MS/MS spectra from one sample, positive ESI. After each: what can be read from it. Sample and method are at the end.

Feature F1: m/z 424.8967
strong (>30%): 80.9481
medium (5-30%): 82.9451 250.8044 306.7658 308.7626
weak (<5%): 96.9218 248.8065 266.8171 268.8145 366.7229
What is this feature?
Reads as inorganic or metal-containing ion. Retention 0.6 min.

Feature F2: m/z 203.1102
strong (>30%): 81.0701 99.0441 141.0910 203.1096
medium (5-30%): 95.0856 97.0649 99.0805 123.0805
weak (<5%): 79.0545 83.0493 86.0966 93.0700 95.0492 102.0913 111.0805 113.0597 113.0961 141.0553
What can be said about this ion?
Tentative composition C10H19O2S+. Retention 0.7 min.
Peak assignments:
81.0701: C6H9+
95.0856: C7H11+
97.0649: C6H9O+
99.0441: C5H7O2+
99.0805: C6H11O+
111.0805: C7H11O+ (loss of C3H8OS)
141.0910: C8H13O2+ (loss of C2H6S)
203.1096: C10H19O2S+ (precursor)

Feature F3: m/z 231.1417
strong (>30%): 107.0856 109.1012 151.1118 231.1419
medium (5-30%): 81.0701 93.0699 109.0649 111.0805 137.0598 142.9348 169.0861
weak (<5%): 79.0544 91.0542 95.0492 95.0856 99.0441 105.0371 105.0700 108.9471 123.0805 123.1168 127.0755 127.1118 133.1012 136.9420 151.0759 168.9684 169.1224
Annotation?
Ion formula C12H23O2S+; adduct and structure open. A better scan would help confirm this. Retention 0.7 min.
Peak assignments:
81.0701: C6H9+
93.0699: C7H9+
107.0856: C8H11+
109.0649: C7H9O+
109.1012: C8H13+
111.0805: C7H11O+
123.1168: C9H15+
133.1012: C10H13+ (loss of C2H10O2S)
151.1118: C10H15O+ (loss of C2H8OS)
169.1224: C10H17O2+ (loss of C2H6S)
231.1419: C12H23O2S+ (precursor)

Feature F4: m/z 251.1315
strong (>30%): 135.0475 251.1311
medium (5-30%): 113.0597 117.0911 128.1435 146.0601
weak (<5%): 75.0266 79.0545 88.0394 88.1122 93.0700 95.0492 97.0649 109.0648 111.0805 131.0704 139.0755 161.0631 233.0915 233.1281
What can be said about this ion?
Small ions: 117.0911 C6H13O2+, 93.0700 C7H9+. Formula candidates: C11H23O4S+ (score 0.28, explains 73%). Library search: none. Retention 0.7 min.

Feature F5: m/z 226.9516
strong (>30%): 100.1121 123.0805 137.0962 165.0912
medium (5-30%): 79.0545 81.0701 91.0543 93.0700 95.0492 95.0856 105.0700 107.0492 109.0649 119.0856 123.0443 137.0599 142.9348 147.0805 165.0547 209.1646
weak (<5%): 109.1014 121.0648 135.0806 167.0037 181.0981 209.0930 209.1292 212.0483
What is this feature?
Likely salt cluster ion: C3H3O6Na4+. A better scan would help confirm this. Retention 0.6 min.

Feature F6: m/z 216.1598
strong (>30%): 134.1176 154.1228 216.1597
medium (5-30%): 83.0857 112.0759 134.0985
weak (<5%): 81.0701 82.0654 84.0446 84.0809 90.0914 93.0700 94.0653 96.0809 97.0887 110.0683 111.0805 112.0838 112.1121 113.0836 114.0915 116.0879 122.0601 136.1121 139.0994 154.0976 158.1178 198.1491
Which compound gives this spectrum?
Likely formula C11H21NO3 ([M+H]+, ion C11H22NO3+). Retention 0.7 min.
Peak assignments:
81.0701: C6H9+
83.0857: C6H11+
84.0446: C4H6NO+
90.0914: C4H12NO+
94.0653: C6H8N+
111.0805: C7H11O+
112.0759: C6H10NO+
114.0915: C6H12NO+
134.1176: C6H16NO2+ (loss of C5H6O)
136.1121: C9H14N+ (loss of C2H8O3)
154.1228: C9H16NO+ (loss of C2H6O2)
158.1178: C8H16NO2+ (loss of C3H6O)
216.1597: C11H22NO3+ (precursor)

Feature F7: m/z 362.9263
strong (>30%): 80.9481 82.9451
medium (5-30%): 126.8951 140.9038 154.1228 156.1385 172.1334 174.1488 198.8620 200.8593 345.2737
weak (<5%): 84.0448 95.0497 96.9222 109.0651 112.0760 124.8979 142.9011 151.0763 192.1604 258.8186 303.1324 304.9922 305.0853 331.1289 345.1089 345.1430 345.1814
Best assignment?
Reads as inorganic or metal-containing ion. Retention 0.6 min.

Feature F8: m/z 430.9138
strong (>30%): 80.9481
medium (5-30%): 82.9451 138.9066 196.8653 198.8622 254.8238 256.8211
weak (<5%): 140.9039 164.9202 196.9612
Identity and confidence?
Reads as inorganic or metal-containing ion. Retention 0.6 min.

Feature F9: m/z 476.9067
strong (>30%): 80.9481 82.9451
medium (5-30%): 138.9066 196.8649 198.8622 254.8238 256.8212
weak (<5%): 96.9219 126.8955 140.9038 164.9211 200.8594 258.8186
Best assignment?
Reads as inorganic or metal-containing ion. Retention 0.6 min.

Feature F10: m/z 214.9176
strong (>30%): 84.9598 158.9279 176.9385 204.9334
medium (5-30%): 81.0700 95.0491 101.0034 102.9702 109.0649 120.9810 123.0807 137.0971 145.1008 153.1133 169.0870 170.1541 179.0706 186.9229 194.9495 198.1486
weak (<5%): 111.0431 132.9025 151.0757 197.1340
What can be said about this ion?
Reads as inorganic or metal-containing ion. Retention 0.6 min.

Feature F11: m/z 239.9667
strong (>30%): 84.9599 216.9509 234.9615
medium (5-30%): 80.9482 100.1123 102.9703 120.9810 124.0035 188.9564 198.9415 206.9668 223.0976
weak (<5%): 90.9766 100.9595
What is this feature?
Reads as inorganic or metal-containing ion. Retention 0.6 min.

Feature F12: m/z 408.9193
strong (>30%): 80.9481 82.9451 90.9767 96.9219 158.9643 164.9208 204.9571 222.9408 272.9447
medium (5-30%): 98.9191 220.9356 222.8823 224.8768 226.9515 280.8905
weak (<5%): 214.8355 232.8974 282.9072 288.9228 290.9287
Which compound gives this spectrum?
Reads as inorganic or metal-containing ion. Retention 0.6 min.

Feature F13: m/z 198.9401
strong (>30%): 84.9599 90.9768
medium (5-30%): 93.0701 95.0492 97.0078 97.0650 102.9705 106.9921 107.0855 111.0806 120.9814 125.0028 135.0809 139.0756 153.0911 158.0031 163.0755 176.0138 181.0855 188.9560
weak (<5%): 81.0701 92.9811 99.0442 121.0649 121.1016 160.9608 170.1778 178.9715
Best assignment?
Likely calcium adduct ion: CaCH3O9+. Retention 0.6 min.

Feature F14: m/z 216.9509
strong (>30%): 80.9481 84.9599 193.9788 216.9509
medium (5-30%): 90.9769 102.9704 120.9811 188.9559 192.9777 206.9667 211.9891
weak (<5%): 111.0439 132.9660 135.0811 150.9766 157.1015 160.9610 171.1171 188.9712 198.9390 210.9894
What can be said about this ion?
Reads as inorganic or metal-containing ion. Retention 0.6 min.

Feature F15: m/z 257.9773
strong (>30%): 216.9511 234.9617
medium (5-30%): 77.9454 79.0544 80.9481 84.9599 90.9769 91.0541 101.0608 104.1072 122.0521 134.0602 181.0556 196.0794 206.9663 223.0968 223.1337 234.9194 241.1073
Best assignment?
Reads as inorganic or metal-containing ion. Retention 0.6 min.

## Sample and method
Source given for the study: environmental samples
Acquired on: Q Exactive
Study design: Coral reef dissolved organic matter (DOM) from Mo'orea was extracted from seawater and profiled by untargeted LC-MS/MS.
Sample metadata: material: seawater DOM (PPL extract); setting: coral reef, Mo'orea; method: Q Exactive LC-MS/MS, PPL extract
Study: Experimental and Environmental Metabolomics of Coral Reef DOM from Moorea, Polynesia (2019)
